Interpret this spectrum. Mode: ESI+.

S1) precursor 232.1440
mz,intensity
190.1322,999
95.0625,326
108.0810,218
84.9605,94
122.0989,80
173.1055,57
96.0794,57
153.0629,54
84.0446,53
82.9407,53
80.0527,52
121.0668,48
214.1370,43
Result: Small ions: 108.0810 C7H10N+, 84.0446 C4H6NO+. No confident formula. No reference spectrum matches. Elutes at 694 s.

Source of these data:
Source given for the study: vinegar
Acquired on: Agilent 5977B,  TripleTOF5600
This injection: material: commercial vinegar
Data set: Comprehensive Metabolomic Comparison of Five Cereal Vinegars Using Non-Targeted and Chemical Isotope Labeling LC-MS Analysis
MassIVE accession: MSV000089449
